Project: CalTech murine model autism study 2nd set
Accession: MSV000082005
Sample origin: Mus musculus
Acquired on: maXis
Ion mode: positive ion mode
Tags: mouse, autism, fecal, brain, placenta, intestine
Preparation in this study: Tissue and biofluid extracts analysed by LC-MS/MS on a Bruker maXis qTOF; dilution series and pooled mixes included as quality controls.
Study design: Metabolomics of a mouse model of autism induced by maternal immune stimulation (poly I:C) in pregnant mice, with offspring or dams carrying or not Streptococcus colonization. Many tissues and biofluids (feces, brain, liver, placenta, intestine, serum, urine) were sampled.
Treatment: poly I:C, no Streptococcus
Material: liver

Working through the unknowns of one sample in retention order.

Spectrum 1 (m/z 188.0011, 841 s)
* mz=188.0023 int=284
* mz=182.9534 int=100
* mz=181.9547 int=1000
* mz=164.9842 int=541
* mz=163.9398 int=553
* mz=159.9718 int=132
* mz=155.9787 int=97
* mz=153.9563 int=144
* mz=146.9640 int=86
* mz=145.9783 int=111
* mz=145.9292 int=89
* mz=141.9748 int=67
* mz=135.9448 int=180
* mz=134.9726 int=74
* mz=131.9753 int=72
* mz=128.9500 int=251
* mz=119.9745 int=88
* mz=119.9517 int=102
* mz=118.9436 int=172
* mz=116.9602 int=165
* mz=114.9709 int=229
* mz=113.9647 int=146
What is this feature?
Reads as inorganic or metal-containing ion. Confidence 0.80.

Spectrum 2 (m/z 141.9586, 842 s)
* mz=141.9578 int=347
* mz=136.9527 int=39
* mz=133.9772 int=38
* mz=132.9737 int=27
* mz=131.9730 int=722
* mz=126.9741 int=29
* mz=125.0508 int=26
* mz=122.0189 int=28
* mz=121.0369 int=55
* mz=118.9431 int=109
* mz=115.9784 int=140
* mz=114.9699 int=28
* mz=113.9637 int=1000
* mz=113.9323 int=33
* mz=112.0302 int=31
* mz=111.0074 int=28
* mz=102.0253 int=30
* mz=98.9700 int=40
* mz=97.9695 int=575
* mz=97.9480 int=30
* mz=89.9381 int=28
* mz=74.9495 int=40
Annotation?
Reads as inorganic or metal-containing ion. Confidence 0.80.

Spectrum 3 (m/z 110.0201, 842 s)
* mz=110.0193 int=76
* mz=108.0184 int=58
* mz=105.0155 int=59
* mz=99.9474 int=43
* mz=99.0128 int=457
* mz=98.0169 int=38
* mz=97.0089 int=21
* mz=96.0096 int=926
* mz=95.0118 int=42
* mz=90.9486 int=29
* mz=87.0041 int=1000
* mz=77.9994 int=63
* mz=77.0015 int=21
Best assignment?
Probably not a sample metabolite as such: magnesium adduct ion, MgC2H7O2Na+. A better scan would help confirm this. Confidence 0.77.

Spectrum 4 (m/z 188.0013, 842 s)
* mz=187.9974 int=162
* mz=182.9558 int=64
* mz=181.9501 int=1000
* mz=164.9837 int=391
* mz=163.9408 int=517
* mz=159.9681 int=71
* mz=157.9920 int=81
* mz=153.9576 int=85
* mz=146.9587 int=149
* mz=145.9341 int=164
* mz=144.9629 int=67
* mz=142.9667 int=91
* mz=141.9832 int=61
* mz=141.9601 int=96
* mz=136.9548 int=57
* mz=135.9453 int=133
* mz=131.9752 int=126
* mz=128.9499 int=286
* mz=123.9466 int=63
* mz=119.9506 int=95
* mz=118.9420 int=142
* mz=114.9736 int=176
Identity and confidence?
Reads as inorganic or metal-containing ion. Confidence 0.80.

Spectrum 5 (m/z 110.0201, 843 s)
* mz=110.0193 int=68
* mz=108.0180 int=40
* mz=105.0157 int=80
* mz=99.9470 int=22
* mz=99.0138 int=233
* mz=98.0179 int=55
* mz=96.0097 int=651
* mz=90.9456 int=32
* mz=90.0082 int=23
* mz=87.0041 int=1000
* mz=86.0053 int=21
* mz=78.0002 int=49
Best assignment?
Probably not a sample metabolite as such: magnesium adduct ion, MgC2H7O2Na+. A better scan would help confirm this. Confidence 0.77.

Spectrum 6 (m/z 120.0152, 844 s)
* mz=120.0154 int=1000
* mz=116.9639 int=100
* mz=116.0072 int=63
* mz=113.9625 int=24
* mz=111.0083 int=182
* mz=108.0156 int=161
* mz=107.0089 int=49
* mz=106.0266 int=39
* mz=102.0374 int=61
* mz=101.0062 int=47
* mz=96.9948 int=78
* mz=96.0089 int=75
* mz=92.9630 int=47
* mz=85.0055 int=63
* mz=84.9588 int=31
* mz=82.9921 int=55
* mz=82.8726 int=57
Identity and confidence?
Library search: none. No formula scored well.

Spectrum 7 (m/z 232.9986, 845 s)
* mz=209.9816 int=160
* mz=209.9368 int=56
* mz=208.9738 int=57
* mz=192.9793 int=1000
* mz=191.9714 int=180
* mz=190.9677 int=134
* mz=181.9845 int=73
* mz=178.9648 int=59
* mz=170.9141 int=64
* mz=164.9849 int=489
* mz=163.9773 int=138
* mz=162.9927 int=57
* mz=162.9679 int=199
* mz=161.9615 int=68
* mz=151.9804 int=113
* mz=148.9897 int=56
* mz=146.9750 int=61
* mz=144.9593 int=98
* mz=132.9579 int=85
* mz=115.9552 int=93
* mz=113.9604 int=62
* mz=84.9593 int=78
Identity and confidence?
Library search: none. Tentative formulas, best first: C7H7Cl2N4O+ (score 0.11, explains 54%).

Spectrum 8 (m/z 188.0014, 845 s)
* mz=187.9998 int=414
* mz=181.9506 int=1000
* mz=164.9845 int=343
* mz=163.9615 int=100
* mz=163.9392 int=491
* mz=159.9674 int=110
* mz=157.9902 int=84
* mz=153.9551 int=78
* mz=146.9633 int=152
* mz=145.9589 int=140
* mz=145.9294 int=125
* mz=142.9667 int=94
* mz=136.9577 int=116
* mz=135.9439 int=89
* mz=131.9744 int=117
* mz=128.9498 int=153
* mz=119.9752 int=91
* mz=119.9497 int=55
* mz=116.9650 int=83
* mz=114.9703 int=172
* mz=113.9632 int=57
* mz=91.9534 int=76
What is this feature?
Reads as inorganic or metal-containing ion. Confidence 0.80.

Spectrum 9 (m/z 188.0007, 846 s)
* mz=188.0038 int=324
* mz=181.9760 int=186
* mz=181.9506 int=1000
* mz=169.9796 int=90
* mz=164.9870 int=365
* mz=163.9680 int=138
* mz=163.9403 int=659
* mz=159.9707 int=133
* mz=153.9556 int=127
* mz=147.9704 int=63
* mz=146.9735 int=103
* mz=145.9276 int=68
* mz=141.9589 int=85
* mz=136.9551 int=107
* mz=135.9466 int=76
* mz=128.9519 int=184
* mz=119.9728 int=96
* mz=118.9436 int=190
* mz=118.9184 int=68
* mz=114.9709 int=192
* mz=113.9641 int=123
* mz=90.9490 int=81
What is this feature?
Reads as inorganic or metal-containing ion. Confidence 0.80.

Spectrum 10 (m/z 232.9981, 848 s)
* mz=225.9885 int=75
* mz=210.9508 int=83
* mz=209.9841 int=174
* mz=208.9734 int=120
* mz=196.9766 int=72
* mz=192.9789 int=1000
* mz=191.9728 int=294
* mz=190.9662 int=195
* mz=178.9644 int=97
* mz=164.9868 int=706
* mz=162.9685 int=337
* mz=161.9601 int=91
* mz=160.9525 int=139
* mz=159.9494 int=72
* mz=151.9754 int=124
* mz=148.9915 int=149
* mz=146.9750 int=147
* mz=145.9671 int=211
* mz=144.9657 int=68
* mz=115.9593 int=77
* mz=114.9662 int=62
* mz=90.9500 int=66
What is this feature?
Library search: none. Tentative formulas, best first: C5H5N4O5S+ (score 0.25, explains 65%).

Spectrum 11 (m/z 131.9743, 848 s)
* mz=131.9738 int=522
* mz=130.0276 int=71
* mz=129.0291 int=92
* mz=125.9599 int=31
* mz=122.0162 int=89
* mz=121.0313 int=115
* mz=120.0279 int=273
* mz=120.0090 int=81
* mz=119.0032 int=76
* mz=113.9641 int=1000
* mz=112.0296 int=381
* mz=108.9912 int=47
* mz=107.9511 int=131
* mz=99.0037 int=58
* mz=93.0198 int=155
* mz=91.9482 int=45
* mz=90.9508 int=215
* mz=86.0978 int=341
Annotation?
Probably not a sample metabolite as such: iron adduct ion, FeC2H6NO2+. Confidence 0.96.

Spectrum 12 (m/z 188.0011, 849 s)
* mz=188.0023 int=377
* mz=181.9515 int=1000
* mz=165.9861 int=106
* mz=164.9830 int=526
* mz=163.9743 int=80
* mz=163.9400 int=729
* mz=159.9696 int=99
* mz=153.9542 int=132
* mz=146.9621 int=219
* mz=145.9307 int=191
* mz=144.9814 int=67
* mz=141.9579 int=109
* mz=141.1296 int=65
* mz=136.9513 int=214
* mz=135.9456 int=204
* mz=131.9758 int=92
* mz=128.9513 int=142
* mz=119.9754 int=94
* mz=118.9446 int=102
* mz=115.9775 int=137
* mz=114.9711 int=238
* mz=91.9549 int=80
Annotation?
Reads as inorganic or metal-containing ion. Confidence 0.80.

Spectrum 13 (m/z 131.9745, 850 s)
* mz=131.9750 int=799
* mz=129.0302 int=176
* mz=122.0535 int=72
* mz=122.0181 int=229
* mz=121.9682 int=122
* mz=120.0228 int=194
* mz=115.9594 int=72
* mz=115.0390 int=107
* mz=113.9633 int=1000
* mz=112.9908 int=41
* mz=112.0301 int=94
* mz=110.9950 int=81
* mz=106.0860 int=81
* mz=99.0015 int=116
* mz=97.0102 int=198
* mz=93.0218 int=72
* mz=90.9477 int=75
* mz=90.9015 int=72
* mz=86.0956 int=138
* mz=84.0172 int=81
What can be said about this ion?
Probably not a sample metabolite as such: iron adduct ion, FeC2H6NO2+. A better scan would help confirm this. Confidence 0.94.

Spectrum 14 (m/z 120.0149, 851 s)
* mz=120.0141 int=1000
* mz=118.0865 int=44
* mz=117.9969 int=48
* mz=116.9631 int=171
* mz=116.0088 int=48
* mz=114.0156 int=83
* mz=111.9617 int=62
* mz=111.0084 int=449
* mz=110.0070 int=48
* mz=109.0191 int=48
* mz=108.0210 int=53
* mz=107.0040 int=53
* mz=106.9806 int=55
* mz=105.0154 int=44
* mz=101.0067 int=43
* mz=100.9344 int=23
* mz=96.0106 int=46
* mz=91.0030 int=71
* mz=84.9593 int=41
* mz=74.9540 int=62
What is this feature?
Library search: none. No formula scored well.

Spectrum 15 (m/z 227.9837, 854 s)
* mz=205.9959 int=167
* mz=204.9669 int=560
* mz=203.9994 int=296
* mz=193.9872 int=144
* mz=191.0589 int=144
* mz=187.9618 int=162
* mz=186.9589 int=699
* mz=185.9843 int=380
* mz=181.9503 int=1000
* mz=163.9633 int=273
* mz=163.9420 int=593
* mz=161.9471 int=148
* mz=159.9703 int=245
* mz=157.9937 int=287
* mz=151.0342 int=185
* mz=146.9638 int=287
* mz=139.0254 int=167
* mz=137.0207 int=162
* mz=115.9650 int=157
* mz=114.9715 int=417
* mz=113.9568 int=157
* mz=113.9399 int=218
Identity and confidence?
Reads as inorganic or metal-containing ion. A better scan would help confirm this. Confidence 0.78.

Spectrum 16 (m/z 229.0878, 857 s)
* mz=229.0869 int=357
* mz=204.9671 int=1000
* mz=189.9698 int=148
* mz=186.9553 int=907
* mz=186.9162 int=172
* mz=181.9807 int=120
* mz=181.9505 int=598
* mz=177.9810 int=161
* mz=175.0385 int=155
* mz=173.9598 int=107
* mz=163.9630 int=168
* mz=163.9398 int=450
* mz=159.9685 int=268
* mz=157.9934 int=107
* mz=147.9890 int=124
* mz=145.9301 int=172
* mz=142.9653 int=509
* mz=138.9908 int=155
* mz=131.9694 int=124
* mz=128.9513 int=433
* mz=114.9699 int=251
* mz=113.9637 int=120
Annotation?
Tentative composition C14H13O3+. A better scan would help confirm this. Some main peaks are unassigned, so the spectrum may be mixed.

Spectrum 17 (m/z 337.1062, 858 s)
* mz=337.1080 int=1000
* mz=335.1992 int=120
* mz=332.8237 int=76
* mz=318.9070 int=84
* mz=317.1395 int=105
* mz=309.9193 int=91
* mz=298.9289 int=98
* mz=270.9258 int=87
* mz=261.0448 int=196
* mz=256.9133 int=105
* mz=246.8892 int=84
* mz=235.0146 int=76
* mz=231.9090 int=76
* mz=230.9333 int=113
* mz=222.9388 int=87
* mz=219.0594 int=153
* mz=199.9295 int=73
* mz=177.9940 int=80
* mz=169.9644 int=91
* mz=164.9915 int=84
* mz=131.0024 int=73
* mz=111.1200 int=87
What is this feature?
Tentative composition C18H18NaO5+. A better scan would help confirm this.

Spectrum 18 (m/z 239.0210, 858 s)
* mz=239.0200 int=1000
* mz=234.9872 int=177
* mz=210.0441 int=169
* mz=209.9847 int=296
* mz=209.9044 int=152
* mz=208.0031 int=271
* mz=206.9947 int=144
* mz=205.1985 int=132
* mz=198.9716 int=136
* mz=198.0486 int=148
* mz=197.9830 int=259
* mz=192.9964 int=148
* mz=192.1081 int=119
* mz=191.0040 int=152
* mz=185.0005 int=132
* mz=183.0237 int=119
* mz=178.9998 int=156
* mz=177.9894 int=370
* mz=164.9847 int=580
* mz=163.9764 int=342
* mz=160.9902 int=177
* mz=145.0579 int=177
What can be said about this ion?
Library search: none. No formula scored well. Precursor loses CH4O to 206.9947, C2H4O2 to 178.9998.

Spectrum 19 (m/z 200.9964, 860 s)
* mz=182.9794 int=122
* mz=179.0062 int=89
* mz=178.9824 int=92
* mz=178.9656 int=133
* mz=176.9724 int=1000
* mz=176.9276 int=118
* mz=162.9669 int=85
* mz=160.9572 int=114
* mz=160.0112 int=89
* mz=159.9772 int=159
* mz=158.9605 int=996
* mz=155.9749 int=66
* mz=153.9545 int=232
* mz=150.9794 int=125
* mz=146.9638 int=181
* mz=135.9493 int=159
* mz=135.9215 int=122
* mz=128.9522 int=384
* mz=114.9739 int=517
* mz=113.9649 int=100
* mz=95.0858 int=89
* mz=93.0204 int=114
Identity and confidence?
Reads as inorganic or metal-containing ion. Confidence 0.80.

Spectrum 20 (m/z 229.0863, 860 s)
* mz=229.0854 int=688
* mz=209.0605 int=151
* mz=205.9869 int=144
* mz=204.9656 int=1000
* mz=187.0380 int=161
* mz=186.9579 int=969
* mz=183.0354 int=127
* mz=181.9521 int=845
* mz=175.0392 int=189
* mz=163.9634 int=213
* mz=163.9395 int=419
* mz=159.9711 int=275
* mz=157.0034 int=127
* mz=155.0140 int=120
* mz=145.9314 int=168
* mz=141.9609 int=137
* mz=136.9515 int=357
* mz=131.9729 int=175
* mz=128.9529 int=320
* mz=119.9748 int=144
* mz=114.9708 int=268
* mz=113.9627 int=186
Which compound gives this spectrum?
Tentative composition C14H13O3+. Some main peaks are unassigned, so the spectrum may be mixed.

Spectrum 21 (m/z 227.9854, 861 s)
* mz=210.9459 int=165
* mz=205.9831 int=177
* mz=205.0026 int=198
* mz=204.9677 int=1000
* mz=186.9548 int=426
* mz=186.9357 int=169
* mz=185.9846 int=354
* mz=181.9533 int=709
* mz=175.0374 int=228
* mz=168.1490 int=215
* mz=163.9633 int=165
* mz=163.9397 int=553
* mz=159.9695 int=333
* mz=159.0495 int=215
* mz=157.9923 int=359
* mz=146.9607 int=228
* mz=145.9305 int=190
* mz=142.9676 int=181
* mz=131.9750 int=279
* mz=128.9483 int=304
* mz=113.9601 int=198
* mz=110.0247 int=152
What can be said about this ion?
Reads as inorganic or metal-containing ion. A better scan would help confirm this. Confidence 0.72.

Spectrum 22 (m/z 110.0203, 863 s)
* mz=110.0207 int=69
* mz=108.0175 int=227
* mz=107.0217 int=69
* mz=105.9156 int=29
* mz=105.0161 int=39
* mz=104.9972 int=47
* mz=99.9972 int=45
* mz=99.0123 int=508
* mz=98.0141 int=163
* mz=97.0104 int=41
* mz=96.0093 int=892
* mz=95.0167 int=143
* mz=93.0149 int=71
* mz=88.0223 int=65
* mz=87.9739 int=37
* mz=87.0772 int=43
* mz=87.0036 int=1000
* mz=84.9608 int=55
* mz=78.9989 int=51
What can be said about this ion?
Probably not a sample metabolite as such: magnesium adduct ion, MgC2H7O2Na+. A better scan would help confirm this. Confidence 0.79.
